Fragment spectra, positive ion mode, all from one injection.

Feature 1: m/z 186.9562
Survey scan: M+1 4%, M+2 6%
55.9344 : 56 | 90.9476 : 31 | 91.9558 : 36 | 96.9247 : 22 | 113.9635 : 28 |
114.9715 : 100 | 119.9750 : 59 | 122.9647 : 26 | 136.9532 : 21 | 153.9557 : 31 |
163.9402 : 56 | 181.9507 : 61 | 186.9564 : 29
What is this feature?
Reads as inorganic or metal-containing ion. Retention 1086 s. CE 25.

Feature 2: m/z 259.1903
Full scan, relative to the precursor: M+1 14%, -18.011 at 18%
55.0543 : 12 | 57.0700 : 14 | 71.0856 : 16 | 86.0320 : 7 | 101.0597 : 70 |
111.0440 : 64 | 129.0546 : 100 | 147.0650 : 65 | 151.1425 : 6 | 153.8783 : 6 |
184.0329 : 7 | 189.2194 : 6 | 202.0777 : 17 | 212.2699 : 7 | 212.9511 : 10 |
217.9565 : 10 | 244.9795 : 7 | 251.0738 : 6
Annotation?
Likely Mono(2-ethylhexyl) adipate, CCCCC(CC)COC(=O)CCCCC(=O)O or a close isomer (C14H26O4, [M+H]+). Class: Fatty Acyls. Retention 1087 s. CE 25.
Structure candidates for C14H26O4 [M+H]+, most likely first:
0.20 Mono(2-ethylhexyl) adipate, CCCCC(CC)COC(=O)CCCCC(=O)O
0.04 Diisobutyl adipate, CC(C)COC(=O)CCCCC(=O)OCC(C)C
0.76 none of these
Annotated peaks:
147.0650: C6H11O4+
129.0546: C6H9O3+
111.0440: C6H7O2+
101.0597: C5H9O2+
71.0856: C5H11+
57.0700: C4H9+
55.0543: C4H7+

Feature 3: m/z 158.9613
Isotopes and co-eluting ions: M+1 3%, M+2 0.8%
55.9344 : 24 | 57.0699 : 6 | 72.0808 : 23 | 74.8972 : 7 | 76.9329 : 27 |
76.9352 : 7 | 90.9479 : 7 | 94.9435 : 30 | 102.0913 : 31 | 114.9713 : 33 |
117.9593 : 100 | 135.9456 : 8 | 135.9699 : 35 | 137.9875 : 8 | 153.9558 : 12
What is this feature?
Reads as inorganic or metal-containing ion. Retention 1087 s. CE 25.

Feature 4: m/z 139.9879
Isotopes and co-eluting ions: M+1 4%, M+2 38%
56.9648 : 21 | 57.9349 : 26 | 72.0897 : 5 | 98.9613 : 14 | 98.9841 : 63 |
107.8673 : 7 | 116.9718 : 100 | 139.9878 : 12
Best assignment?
Reads as inorganic or metal-containing ion. Retention 1088 s. CE 25.

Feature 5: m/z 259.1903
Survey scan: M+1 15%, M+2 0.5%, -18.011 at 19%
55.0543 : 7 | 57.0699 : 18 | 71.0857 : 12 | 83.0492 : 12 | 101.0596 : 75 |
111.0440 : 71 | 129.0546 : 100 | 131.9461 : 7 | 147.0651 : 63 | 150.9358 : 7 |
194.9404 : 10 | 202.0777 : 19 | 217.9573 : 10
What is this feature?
Likely Mono(2-ethylhexyl) adipate, CCCCC(CC)COC(=O)CCCCC(=O)O or a close isomer (C14H26O4, [M+H]+). Retention 1096 s. CE 25.
Structure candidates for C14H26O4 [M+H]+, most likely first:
0.20 Mono(2-ethylhexyl) adipate, CCCCC(CC)COC(=O)CCCCC(=O)O
0.04 Diisobutyl adipate, CC(C)COC(=O)CCCCC(=O)OCC(C)C
0.76 none of these
Annotated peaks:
147.0651: C6H11O4+
129.0546: C6H9O3+
111.0440: C6H7O2+
101.0596: C5H9O2+
83.0492: C5H7O+
71.0857: C5H11+
57.0699: C4H9+
55.0543: C4H7+

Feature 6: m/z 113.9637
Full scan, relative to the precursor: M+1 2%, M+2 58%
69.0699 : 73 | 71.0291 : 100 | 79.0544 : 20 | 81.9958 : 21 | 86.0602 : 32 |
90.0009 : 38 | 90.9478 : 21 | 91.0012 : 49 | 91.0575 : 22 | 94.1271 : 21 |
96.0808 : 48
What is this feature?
Not annotated. Retention 1097 s. CE 25.

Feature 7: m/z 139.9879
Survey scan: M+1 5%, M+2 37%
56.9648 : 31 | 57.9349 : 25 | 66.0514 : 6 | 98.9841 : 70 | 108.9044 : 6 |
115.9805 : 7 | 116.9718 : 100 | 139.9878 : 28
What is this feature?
Reads as inorganic or metal-containing ion. Retention 1104 s. CE 25.

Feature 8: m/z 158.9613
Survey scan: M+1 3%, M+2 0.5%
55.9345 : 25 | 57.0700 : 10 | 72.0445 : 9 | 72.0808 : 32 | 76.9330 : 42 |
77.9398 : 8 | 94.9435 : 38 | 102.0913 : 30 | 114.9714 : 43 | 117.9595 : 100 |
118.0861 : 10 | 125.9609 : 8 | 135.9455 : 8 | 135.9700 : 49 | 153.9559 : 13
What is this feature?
Reads as inorganic or metal-containing ion. Retention 1112 s. CE 25.

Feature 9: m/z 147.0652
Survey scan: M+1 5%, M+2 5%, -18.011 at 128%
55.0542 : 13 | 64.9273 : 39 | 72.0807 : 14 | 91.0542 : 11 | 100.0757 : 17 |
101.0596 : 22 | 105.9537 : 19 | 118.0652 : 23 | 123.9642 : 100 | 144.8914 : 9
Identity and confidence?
The ion is C6H11O4+. Some main peaks are unassigned, so the spectrum may be mixed. Retention 1113 s. CE 25.

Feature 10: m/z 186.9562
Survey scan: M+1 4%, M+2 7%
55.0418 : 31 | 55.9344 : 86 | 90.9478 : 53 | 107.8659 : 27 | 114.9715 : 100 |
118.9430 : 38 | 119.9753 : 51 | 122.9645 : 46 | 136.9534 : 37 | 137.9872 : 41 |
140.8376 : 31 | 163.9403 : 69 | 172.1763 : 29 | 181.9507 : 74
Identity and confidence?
Reads as inorganic or metal-containing ion. Retention 1114 s. CE 25.

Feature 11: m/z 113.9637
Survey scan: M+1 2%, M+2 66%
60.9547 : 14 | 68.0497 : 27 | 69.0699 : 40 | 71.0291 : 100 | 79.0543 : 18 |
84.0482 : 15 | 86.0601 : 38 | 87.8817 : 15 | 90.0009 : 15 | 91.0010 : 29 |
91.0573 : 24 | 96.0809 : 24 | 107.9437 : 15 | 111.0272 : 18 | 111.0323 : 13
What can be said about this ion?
Unknown. Retention 1114 s. CE 25.

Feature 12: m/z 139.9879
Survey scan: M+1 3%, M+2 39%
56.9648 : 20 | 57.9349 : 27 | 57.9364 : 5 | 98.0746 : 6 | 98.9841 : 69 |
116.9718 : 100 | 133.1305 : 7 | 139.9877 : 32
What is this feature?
Reads as inorganic or metal-containing ion. Retention 1114 s. CE 25.

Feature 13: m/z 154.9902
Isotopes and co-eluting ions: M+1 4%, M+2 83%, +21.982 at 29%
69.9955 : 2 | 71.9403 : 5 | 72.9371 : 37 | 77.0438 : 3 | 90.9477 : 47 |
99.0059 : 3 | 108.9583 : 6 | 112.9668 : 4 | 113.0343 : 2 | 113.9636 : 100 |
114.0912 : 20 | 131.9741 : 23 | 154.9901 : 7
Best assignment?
Reads as inorganic or metal-containing ion. Retention 1114 s. CE 25.

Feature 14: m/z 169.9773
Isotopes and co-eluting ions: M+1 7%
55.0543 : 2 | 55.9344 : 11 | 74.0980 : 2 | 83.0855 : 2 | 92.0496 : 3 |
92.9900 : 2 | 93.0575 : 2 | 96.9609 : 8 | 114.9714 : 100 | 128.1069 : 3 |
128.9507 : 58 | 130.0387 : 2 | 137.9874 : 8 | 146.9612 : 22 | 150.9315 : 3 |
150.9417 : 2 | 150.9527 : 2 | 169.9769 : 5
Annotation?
Reads as inorganic or metal-containing ion. Retention 1114 s. CE 25.

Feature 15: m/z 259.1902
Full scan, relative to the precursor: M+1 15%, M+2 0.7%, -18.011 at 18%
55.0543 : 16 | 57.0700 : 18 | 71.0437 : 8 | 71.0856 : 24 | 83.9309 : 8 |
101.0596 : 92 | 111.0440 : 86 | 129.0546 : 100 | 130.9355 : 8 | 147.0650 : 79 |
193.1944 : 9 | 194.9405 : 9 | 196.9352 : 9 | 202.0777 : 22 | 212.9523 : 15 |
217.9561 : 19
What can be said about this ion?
Likely Mono(2-ethylhexyl) adipate, CCCCC(CC)COC(=O)CCCCC(=O)O or a close isomer (C14H26O4, [M+H]+). Retention 1115 s. CE 25.
Structure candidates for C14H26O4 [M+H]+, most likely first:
0.20 Mono(2-ethylhexyl) adipate, CCCCC(CC)COC(=O)CCCCC(=O)O
0.04 Diisobutyl adipate, CC(C)COC(=O)CCCCC(=O)OCC(C)C
0.76 none of these
Annotated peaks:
147.0650: C6H11O4+
129.0546: C6H9O3+
111.0440: C6H7O2+
101.0596: C5H9O2+
71.0856: C5H11+
57.0700: C4H9+
55.0543: C4H7+

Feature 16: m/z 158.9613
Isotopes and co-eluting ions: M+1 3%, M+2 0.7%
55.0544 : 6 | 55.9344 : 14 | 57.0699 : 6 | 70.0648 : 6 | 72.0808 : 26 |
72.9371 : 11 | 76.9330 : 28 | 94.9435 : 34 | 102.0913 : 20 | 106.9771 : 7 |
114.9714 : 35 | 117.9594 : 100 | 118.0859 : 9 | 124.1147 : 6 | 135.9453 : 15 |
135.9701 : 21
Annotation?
Reads as inorganic or metal-containing ion. Retention 1122 s. CE 25.

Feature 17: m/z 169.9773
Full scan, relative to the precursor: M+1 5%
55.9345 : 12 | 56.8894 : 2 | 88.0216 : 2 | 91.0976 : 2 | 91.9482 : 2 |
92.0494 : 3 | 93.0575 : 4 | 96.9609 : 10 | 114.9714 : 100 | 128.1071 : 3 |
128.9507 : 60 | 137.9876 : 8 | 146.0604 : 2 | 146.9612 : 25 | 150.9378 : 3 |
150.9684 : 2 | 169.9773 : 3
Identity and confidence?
Reads as inorganic or metal-containing ion. Retention 1123 s. CE 25.

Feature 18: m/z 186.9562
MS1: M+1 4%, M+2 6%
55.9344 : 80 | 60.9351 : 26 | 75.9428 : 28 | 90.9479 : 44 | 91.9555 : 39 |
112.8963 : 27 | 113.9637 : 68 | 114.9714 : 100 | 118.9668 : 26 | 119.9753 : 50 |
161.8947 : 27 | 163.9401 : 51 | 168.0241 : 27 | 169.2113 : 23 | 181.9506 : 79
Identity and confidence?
Reads as inorganic or metal-containing ion. Retention 1123 s. CE 25.

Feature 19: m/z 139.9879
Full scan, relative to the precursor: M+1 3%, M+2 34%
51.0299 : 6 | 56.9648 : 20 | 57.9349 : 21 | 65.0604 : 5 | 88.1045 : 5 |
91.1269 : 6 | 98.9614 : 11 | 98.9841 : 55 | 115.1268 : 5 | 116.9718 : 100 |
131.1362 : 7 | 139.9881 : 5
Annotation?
Reads as inorganic or metal-containing ion. Retention 1124 s. CE 25.

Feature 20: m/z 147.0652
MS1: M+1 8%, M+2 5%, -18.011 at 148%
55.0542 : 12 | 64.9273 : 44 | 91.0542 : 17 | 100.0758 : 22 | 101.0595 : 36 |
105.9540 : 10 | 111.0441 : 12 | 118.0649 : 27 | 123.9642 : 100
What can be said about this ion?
The ion is C6H11O4+. Some main peaks are unassigned, so the spectrum may be mixed. Retention 1125 s. CE 25.

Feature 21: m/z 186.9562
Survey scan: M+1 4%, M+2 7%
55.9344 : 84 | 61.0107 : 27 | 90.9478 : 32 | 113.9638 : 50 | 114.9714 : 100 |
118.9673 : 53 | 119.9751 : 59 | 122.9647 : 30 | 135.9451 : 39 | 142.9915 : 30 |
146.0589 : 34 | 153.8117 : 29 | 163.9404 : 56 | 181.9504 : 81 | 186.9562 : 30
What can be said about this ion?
Reads as inorganic or metal-containing ion. Retention 1133 s. CE 25.

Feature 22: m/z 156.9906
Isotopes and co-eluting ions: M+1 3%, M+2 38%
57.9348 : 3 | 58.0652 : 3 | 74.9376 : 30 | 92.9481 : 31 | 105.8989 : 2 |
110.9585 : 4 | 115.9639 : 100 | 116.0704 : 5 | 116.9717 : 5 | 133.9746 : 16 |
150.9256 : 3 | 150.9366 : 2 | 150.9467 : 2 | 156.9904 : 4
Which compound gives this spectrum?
Reads as inorganic or metal-containing ion. Retention 1133 s. CE 25.

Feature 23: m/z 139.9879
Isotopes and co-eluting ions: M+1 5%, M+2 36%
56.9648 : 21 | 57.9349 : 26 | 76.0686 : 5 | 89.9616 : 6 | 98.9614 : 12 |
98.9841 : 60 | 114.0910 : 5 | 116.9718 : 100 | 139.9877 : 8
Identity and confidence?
Reads as inorganic or metal-containing ion. Retention 1134 s. CE 25.

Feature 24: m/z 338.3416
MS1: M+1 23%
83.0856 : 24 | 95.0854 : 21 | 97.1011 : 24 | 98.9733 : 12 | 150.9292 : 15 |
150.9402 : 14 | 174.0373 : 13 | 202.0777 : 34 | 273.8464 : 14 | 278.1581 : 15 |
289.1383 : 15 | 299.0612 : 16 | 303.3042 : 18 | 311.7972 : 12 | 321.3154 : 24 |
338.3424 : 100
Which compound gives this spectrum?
Best ion formula, uncertain: C22H44NO+. Retention 1141 s. CE 25.

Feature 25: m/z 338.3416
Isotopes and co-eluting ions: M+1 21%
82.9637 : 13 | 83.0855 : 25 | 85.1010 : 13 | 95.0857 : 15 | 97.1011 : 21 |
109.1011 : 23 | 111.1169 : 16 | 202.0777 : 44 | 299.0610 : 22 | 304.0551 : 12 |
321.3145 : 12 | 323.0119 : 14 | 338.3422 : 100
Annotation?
Best ion formula, uncertain: C22H44NO+. Retention 1152 s. CE 25.
Annotated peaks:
338.3422: C22H44NO+ precursor
321.3145: C22H41O+ (loss of NH3)
111.1169: C8H15+
109.1011: C8H13+
97.1011: C7H13+
95.0857: C7H11+
85.1010: C6H13+
83.0855: C6H11+

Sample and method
Species: Homo sapiens
MS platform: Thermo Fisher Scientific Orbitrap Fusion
Sample: material: breast milk; clinical group: maternal vitamin D deficient (25-D <20 ng/mL); extract: methanol; chromatography: Reversed phase; Phenomenex Luna C18 (100 mm x 1 mm, 3-micron, 100 angstrom Pore); vitamin d status: Low; sample source: Maternal Breast Milk MS Ionization
Title: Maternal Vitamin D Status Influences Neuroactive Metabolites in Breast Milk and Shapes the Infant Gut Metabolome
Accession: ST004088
